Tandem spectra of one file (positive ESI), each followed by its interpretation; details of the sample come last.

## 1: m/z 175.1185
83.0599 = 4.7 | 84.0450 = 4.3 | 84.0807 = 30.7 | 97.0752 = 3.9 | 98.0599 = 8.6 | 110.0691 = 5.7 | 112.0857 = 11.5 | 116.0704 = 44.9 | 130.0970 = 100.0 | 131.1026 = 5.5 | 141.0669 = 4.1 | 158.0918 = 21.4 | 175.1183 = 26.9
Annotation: Likely Arginine, NC(N)=NCCCC(N)C(=O)O (C6H14N4O2, [M+H]+). Likely class: Carboxylic acids and derivatives. It comes off at 0.2 min.
Annotated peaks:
83.0599 C4H7N2+
84.0450 C4H6NO+
84.0807 C5H10N+
98.0599 C5H8NO+
112.0857 C5H10N3+
116.0704 C5H10NO2+
130.0970 C5H12N3O+
158.0918 C6H12N3O2+
175.1183 C6H15N4O2+ (precursor)
Ranked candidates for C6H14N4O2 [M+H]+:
0.89 Arginine, NC(N)=NCCCC(N)C(=O)O
0.11 not listed

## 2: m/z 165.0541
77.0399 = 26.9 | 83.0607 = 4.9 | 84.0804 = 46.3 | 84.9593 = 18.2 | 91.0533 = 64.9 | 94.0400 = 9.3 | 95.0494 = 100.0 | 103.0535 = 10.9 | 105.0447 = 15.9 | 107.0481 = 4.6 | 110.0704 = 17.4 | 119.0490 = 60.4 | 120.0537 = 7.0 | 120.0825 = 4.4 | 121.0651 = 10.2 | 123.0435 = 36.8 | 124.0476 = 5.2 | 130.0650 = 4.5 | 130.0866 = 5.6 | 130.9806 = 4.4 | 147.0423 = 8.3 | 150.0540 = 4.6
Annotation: Neutral losses: C2H2O to 123.0435, CO2 to 121.0651, CH2O2 to 119.0490, C2H2O3 to 91.0533. Small ions: 130.0866 C6H12NO2+, 121.0651 C8H9O+, 105.0447 C6H5N2+, 103.0535 C8H7+, 95.0494 C6H7O+, 94.0400 C4H4N3+, 91.0533 C7H7+. Formula: undetermined. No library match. It comes off at 0.3 min.

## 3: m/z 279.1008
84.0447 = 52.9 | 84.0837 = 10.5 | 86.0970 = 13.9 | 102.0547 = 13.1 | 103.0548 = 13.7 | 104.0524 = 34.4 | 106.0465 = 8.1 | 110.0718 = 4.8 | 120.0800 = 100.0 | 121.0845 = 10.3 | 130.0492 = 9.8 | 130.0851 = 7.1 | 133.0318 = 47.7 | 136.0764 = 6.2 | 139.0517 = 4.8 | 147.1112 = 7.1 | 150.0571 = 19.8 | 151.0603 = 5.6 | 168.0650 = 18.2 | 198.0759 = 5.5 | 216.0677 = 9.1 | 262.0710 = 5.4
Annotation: Likely gamma-Glutamylmethionine, CSCCC(NC(=O)CCC(N)C(=O)O)C(=O)O (C10H18N2O5S, [M+H]+). Likely class: Carboxylic acids and derivatives. It comes off at 0.5 min.
Annotated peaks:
84.0447 C4H6NO+
86.0970 C5H12N+
102.0547 C4H8NO2+
103.0548 C8H7+
104.0524 C4H10NS+
120.0800 C8H10N+
130.0492 C5H8NO3+
130.0851 C6H12NO2+
133.0318 C5H9O2S+
150.0571 C5H12NO2S+
168.0650 C8H10NO3+
198.0759 C9H12NO4+
216.0677 C9H14NO3S+
Ranked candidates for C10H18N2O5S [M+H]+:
0.75 gamma-Glutamylmethionine, CSCCC(NC(=O)CCC(N)C(=O)O)C(=O)O
0.25 not listed

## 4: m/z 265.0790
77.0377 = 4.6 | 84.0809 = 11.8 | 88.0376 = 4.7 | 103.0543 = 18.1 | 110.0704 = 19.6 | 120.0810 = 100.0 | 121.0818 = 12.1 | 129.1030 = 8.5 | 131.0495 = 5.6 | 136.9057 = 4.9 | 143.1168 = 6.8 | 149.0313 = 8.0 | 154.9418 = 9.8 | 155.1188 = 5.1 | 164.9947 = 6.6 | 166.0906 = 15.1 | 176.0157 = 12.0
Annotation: Small ions: 110.0704 C5H8N3+, 84.0809 C5H10N+. Formula: undetermined. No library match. It comes off at 0.5 min.

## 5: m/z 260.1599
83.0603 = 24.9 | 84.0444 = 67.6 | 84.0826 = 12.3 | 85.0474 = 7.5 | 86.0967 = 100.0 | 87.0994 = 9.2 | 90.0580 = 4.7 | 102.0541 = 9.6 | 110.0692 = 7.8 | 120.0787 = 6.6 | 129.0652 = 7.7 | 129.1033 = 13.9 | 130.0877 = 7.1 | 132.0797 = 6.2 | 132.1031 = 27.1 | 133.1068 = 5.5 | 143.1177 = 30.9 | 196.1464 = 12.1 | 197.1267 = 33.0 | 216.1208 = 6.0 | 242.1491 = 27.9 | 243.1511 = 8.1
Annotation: Tentatively Gln-Leu, CC(C)CC(NC(=O)C(N)CCC(N)=O)C(=O)O or a related isomer (C11H21N3O4, [M+H]+). It comes off at 0.6 min.
Annotated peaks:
83.0603 C4H7N2+
84.0444 C4H6NO+
86.0967 C5H12N+
102.0541 C4H8NO2+
129.0652 C5H9N2O2+
132.0797 C9H10N+
143.1177 C7H15N2O+
242.1491 C11H20N3O3+
Ranked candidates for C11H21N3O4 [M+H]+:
0.52 Gln-Leu, CC(C)CC(NC(=O)C(N)CCC(N)=O)C(=O)O
0.05 Gln-Ile, CCC(C)C(NC(=O)C(N)CCC(N)=O)C(=O)O
0.43 not listed

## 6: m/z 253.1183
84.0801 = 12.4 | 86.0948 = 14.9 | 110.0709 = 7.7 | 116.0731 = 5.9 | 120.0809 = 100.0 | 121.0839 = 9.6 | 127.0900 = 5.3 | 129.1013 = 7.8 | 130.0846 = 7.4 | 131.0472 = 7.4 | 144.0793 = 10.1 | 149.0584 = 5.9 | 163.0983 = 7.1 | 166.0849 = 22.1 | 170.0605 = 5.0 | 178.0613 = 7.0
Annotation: Tentatively Ser-phe, NC(CO)C(=O)NC(Cc1ccccc1)C(=O)O or a related isomer (C12H16N2O4, [M+H]+). Likely class: Carboxylic acids and derivatives. It comes off at 0.9 min.
Annotated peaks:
84.0801 C5H10N+
120.0809 C8H10N+
129.1013 C6H13N2O+
149.0584 C9H9O2+
166.0849 C9H12NO2+
170.0605 C11H8NO+
Ranked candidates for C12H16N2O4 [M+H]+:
0.65 Ser-phe, NC(CO)C(=O)NC(Cc1ccccc1)C(=O)O
0.35 not listed

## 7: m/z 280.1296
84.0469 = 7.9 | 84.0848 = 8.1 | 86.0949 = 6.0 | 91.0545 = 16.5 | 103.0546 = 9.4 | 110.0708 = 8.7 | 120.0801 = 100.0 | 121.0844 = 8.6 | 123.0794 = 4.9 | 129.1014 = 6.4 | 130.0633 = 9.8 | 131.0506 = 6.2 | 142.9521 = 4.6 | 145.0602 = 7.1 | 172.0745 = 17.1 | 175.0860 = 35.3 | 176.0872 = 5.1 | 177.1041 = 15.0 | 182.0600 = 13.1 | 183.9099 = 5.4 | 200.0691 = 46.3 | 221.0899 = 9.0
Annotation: Likely asparaginyl-phenylalanine, NC(=O)CC(N)C(=O)NC(Cc1ccccc1)C(=O)O or a close isomer (C13H17N3O4, [M+H]+). It comes off at 0.9 min.
Annotated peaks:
91.0545 C7H7+
103.0546 C8H7+
110.0708 C5H8N3+
120.0801 C8H10N+
123.0794 C8H11O+
129.1014 C6H13N2O+
145.0602 C5H9N2O3+
172.0745 C11H10NO+
175.0860 C10H11N2O+
182.0600 C12H8NO+
Ranked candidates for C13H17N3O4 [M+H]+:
0.76 asparaginyl-phenylalanine, NC(=O)CC(N)C(=O)NC(Cc1ccccc1)C(=O)O
0.24 not listed

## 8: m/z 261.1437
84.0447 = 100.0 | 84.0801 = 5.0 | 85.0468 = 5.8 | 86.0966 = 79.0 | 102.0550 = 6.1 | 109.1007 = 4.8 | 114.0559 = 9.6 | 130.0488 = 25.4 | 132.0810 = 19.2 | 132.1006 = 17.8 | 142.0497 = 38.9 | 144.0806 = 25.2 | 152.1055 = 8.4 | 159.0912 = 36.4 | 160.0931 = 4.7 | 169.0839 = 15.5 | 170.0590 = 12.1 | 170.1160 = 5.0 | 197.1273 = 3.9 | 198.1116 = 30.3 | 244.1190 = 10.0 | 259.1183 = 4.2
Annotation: Likely gamma-Glutamylleucine, CC(C)CC(NC(=O)CCC(N)C(=O)O)C(=O)O or a close isomer (C11H20N2O5, [M+H]+). Likely class: Carboxylic acids and derivatives. It comes off at 1.2 min.
Annotated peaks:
84.0447 C4H6NO+
84.0801 C5H10N+
86.0966 C5H12N+
102.0550 C4H8NO2+
109.1007 C8H13+
130.0488 C5H8NO3+
132.0810 C9H10N+
132.1006 C6H14NO2+
142.0497 C6H8NO3+
144.0806 C10H10N+
159.0912 C10H11N2+
198.1116 C10H16NO3+
Ranked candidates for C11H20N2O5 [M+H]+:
0.46 gamma-Glutamylleucine, CC(C)CC(NC(=O)CCC(N)C(=O)O)C(=O)O
0.05 gamma-Glu-Ile, CCC(C)C(NC(=O)CCC(N)C(=O)O)C(=O)O
0.04 CC(C)CC(NC(CCC(N)=O)C(=O)O)C(=O)O
0.03 Glu-Leu, CC(C)CC(NC(=O)C(N)CCC(=O)O)C(=O)O
0.42 not listed

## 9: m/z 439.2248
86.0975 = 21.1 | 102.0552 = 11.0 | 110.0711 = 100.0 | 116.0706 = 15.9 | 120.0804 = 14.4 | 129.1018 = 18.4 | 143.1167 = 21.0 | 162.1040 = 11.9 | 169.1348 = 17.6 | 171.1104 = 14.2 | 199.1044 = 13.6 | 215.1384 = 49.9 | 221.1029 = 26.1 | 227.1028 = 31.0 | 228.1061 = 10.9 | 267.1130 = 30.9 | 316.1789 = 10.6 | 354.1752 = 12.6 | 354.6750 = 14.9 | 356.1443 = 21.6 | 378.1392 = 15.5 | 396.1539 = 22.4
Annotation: Small ions: 129.1018 C6H13N2O+, 120.0804 C8H10N+, 116.0706 C5H10NO2+, 110.0711 C5H8N3+, 102.0552 C4H8NO2+. Formula: undetermined. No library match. It comes off at 2.4 min.

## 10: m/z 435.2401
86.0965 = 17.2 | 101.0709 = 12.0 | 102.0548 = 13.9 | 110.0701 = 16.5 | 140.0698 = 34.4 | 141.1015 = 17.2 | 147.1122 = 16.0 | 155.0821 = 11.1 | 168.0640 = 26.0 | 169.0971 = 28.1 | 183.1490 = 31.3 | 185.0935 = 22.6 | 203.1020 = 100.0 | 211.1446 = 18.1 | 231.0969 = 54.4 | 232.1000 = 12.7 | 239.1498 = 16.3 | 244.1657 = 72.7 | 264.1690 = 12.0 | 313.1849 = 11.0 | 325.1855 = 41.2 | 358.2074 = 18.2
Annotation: Probably not a sample metabolite as such: magnesium adduct ion, MgC15H38N3O8Na+. It comes off at 2.4 min.

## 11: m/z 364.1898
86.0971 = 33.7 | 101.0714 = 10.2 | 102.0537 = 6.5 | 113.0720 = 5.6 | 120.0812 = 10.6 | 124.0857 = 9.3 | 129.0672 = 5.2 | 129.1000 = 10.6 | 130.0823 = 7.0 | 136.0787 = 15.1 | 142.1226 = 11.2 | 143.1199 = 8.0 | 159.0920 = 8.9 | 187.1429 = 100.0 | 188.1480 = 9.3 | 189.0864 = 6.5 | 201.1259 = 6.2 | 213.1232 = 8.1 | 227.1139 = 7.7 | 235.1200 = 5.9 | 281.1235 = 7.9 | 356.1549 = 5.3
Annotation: Ion formula probably C15H30N3O5S+. It comes off at 2.4 min.
Annotated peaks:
86.0971 C5H12N+
101.0714 C4H9N2O+
102.0537 C4H8NO2+
120.0812 C8H10N+
124.0857 C6H10N3+
136.0787 C5H14NOS+
142.1226 C8H16NO+
159.0920 C10H11N2+
187.1429 C9H19N2O2+
189.0864 C7H13N2O4+
213.1232 C10H17N2O3+
Ranked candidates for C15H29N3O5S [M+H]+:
0.23 Thr-Ile-Met, CCC(C)C(NC(=O)C(N)C(C)O)C(=O)NC(CCSC)C(=O)O
0.08 Thr-Leu-Met, CSCCC(NC(=O)C(CC(C)C)NC(=O)C(N)C(C)O)C(=O)O
0.04 Leu-Thr-Met, CSCCC(NC(=O)C(NC(=O)C(N)CC(C)C)C(C)O)C(=O)O
0.65 not listed

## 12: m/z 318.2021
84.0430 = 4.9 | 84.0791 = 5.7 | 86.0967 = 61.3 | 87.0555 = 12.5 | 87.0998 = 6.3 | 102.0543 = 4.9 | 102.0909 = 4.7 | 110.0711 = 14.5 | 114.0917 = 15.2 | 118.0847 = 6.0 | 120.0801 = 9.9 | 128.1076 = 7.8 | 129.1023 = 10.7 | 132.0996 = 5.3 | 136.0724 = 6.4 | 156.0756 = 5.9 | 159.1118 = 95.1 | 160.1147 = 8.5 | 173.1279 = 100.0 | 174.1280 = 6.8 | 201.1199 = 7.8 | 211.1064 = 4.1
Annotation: Tentatively Ser-Val-Leu, CC(C)CC(NC(=O)C(NC(=O)C(N)CO)C(C)C)C(=O)O or a related isomer (C14H27N3O5, [M+H]+). Likely class: Carboxylic acids and derivatives. It comes off at 2.5 min.
Annotated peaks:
86.0967 C5H12N+
87.0555 C3H7N2O+
102.0543 C4H8NO2+
102.0909 C5H12NO+
110.0711 C5H8N3+
114.0917 C6H12NO+
120.0801 C8H10N+
128.1076 C7H14NO+
129.1023 C6H13N2O+
156.0756 C6H10N3O2+
159.1118 C7H15N2O2+
173.1279 C8H17N2O2+
174.1280 C12H16N+
Ranked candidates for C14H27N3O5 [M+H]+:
0.20 Ser-Val-Ile, CCC(C)C(NC(=O)C(NC(=O)C(N)CO)C(C)C)C(=O)O
0.15 Ser-Val-Leu, CC(C)CC(NC(=O)C(NC(=O)C(N)CO)C(C)C)C(=O)O
0.07 Ser-Leu-Val, CC(C)CC(NC(=O)C(N)CO)C(=O)NC(C(=O)O)C(C)C
0.58 not listed

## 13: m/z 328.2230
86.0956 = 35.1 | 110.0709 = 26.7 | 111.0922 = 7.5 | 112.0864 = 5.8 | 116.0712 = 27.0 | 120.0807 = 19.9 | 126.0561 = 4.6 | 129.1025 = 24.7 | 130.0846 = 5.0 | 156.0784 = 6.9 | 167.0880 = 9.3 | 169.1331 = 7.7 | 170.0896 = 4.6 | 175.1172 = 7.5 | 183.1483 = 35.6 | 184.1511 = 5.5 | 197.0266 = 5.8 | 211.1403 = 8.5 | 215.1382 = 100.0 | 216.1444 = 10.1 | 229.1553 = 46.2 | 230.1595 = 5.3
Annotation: Tentatively Ile-Pro-Val, CCC(C)C(N)C(=O)N1CCCC1C(=O)NC(C(=O)O)C(C)C or a related isomer (C16H29N3O4, [M+H]+). A better scan would help confirm this. It comes off at 2.7 min.
Annotated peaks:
86.0956 C5H12N+
110.0709 C5H8N3+
111.0922 C6H11N2+
112.0864 C5H10N3+
116.0712 C5H10NO2+
120.0807 C8H10N+
129.1025 C6H13N2O+
169.1331 C9H17N2O+
183.1483 C10H19N2O+
215.1382 C10H19N2O3+
Ranked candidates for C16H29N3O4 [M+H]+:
0.25 Leu-Pro-Val, CC(C)CC(N)C(=O)N1CCCC1C(=O)NC(C(=O)O)C(C)C
0.20 Ile-Pro-Val, CCC(C)C(N)C(=O)N1CCCC1C(=O)NC(C(=O)O)C(C)C
0.55 not listed

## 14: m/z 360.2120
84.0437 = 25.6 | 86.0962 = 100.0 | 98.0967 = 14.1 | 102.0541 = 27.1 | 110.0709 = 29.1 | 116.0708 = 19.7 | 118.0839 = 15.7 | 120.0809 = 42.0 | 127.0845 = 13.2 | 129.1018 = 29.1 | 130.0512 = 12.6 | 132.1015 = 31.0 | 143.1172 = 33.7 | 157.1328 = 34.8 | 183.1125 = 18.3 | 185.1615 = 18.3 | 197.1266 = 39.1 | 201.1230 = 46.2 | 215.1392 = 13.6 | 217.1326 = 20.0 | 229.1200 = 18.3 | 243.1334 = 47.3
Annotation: Ion C16H30N3O6+, likely [M+H]+ of C16H29N3O6; structure open. It comes off at 2.8 min.
Annotated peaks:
84.0437 C4H6NO+
86.0962 C5H12N+
98.0967 C6H12N+
102.0541 C4H8NO2+
110.0709 C5H8N3+
116.0708 C5H10NO2+
120.0809 C8H10N+
129.1018 C6H13N2O+
130.0512 C8H6N2+•
132.1015 C6H14NO2+
143.1172 C7H15N2O+
157.1328 C8H17N2O+
183.1125 C9H15N2O2+
201.1230 C9H17N2O3+
215.1392 C10H19N2O3+
217.1326 C13H17N2O+
229.1200 C13H15N3O+•
243.1334 C11H19N2O4+

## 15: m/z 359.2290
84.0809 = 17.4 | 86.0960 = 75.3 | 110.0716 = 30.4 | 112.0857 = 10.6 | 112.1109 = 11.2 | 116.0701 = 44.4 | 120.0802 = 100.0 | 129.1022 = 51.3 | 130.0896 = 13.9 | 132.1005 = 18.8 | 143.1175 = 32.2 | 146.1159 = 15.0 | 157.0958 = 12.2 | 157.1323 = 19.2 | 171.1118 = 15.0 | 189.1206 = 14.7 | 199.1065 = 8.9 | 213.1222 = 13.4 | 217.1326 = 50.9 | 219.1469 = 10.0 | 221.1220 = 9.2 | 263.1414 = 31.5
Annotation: Small ions: 143.1175 C7H15N2O+, 129.1022 C6H13N2O+, 120.0802 C8H10N+, 116.0701 C5H10NO2+, 86.0960 C5H12N+, 84.0809 C5H10N+. Candidate ion formulas, none certain: C16H31N4O5+ (73% of fragment height). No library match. It comes off at 2.8 min.

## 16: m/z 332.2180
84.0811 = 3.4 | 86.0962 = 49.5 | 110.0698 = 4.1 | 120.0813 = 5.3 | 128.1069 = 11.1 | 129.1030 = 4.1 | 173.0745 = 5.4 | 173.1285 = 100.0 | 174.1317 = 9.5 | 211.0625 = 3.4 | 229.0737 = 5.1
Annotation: Tentatively Ser-Ile-Leu, CCC(C)C(NC(=O)C(N)CO)C(=O)NC(CC(C)C)C(=O)O or a related isomer (C15H29N3O5, [M+H]+). Likely class: Carboxylic acids and derivatives. It comes off at 3.0 min.
Annotated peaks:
86.0962 C5H12N+
120.0813 C8H10N+
128.1069 C7H14NO+
173.1285 C8H17N2O2+
Ranked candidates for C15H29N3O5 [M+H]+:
0.16 Ser-Ile-Ile, CCC(C)C(NC(=O)C(NC(=O)C(N)CO)C(C)CC)C(=O)O
0.10 Ser-Ile-Leu, CCC(C)C(NC(=O)C(N)CO)C(=O)NC(CC(C)C)C(=O)O
0.04 Ser-Leu-Leu, CC(C)CC(NC(=O)C(CC(C)C)NC(=O)C(N)CO)C(=O)O
0.04 Ser-Leu-Ile, CCC(C)C(NC(=O)C(CC(C)C)NC(=O)C(N)CO)C(=O)O
0.66 not listed

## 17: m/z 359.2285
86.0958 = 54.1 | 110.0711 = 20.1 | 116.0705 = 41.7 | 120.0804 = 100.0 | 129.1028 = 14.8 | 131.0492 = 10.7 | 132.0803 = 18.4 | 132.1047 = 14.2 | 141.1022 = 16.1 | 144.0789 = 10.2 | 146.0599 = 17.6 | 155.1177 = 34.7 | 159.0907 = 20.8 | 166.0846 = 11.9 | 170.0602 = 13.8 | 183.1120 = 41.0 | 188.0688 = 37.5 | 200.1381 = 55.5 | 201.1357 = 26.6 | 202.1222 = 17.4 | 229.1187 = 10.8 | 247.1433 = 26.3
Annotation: Small ions: 159.0907 C10H11N2+, 155.1177 C8H15N2O+, 141.1022 C7H13N2O+, 132.0803 C9H10N+, 120.0804 C8H10N+, 116.0705 C5H10NO2+, 110.0711 C5H8N3+, 86.0958 C5H12N+. Candidate ion formulas, none certain: C16H31N4O5+ (89% of fragment height). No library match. It comes off at 3.0 min.

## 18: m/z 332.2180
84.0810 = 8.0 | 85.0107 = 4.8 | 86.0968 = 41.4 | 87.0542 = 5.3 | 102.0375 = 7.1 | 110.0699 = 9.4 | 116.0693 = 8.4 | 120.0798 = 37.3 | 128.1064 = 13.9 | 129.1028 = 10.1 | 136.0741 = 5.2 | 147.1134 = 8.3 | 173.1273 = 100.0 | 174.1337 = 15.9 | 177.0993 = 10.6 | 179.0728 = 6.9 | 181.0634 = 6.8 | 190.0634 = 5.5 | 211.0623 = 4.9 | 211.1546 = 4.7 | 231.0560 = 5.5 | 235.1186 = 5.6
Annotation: Ion C15H30N3O5+, likely [M+H]+ of C15H29N3O5; structure open. It comes off at 3.1 min.
Annotated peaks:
84.0810 C5H10N+
86.0968 C5H12N+
87.0542 C3H7N2O+
116.0693 C5H10NO2+
120.0798 C8H10N+
128.1064 C7H14NO+
129.1028 C6H13N2O+
147.1134 C6H15N2O2+
173.1273 C8H17N2O2+
181.0634 C13H9O+
Ranked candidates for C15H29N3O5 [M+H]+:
0.08 Ser-Leu-Leu, CC(C)CC(NC(=O)C(CC(C)C)NC(=O)C(N)CO)C(=O)O
0.05 Ser-Leu-Ile, CCC(C)C(NC(=O)C(CC(C)C)NC(=O)C(N)CO)C(=O)O
0.05 Ser-Ile-Ile, CCC(C)C(NC(=O)C(NC(=O)C(N)CO)C(C)CC)C(=O)O
0.04 Ser-Ile-Leu, CCC(C)C(NC(=O)C(N)CO)C(=O)NC(CC(C)C)C(=O)O
0.78 not listed

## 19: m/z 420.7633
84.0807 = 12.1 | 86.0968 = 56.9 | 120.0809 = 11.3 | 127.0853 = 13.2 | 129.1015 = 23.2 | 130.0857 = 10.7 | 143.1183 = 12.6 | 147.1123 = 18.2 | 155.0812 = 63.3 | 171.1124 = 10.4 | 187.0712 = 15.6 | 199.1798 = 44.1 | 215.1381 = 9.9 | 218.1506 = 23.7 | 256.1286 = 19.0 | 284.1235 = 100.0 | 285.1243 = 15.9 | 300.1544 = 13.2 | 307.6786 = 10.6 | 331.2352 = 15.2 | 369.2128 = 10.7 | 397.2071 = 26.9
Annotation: Small ions: 171.1124 C8H15N2O2+, 155.0812 C7H11N2O2+, 147.1123 C6H15N2O2+, 130.0857 C6H12NO2+, 120.0809 C8H10N+, 86.0968 C5H12N+, 84.0807 C5H10N+. Formula: undetermined. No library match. It comes off at 3.1 min.

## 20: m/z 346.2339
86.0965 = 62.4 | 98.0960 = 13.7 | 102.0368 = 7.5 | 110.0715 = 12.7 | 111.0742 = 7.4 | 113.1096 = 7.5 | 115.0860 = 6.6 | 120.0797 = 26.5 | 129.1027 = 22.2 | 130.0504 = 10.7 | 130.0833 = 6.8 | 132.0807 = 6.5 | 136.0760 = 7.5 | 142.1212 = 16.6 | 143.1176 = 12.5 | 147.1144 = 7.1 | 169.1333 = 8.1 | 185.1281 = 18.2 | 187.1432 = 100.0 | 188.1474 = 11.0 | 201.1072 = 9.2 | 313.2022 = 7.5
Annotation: Ion formula probably C16H32N3O5+. It comes off at 3.1 min.
Annotated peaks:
86.0965 C5H12N+
98.0960 C6H12N+
110.0715 C5H8N3+
115.0860 C5H11N2O+
120.0797 C8H10N+
129.1027 C6H13N2O+
130.0504 C5H8NO3+
132.0807 C9H10N+
136.0760 C8H10NO+
143.1176 C7H15N2O+
169.1333 C9H17N2O+
185.1281 C9H17N2O2+
187.1432 C9H19N2O2+
Ranked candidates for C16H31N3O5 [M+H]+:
0.20 Thr-Ile-Ile, CCC(C)C(NC(=O)C(NC(=O)C(N)C(C)O)C(C)CC)C(=O)O
0.10 Thr-Leu-Ile, CCC(C)C(NC(=O)C(CC(C)C)NC(=O)C(N)C(C)O)C(=O)O
0.06 Thr-Ile-Leu, CCC(C)C(NC(=O)C(N)C(C)O)C(=O)NC(CC(C)C)C(=O)O
0.05 Thr-Leu-Leu, CC(C)CC(NC(=O)C(CC(C)C)NC(=O)C(N)C(C)O)C(=O)O
0.59 not listed

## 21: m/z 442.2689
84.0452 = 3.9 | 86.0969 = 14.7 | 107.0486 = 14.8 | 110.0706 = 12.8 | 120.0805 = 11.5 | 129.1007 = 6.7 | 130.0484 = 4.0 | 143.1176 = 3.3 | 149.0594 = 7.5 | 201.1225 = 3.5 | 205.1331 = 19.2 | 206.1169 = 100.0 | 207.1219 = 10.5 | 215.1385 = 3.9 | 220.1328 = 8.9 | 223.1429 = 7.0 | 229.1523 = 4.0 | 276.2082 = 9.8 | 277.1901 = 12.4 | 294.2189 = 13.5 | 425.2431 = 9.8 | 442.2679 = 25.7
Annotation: Ion C25H36N3O4+, likely [M+H]+ of C25H35N3O4; structure open. Likely class: Phenols. It comes off at 3.1 min.
Annotated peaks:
86.0969 C5H12N+
107.0486 C7H7O+
110.0706 C5H8N3+
120.0805 C8H10N+
149.0594 C9H9O2+
205.1331 C12H17N2O+
206.1169 C12H16NO2+
220.1328 C13H18NO2+
223.1429 C12H19N2O2+
277.1901 C16H25N2O2+
294.2189 C18H30O3+•
425.2431 C25H33N2O4+
442.2679 C25H36N3O4+ (precursor)
Ranked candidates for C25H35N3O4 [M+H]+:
0.13 NCCCCN(CCCNC(=O)CCc1ccc(O)cc1)C(=O)CCc1ccc(O)cc1 (in silico)
0.05 O=C(CCc1ccc(O)cc1)NCCCCNCCCNC(=O)CCc1ccc(O)cc1 (in silico)
0.82 not listed

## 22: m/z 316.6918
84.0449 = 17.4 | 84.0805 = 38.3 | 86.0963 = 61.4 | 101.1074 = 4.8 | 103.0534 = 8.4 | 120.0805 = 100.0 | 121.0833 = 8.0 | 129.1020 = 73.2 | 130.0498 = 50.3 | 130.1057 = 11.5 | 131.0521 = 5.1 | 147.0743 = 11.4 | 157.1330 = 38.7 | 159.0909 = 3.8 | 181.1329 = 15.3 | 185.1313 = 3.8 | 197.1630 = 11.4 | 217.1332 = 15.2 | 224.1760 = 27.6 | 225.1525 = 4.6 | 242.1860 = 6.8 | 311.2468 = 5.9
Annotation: Small ions: 103.0534 C8H7+, 86.0963 C5H12N+, 84.0805 C5H10N+, 84.0449 C4H6NO+. Formula: undetermined. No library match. It comes off at 3.1 min.

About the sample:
Source: Mus musculus
Mass spectrometer: maXis
Preparation in this study: Frozen tissue extracted with methanol-water (4:1); reverse phase C18 LC-MS/MS, positive electrospray, maXis II QTOF.
Sample metadata: latitude and longitude as deposited: 32.88 N, 117.23 W; medium: normal chow; treatment: gavage of labeled Tyr-CA; material: small intestine; method: C18 reverse phase, ESI positive, maXis II; extract: methanol-water (4:1); sex: male
Title: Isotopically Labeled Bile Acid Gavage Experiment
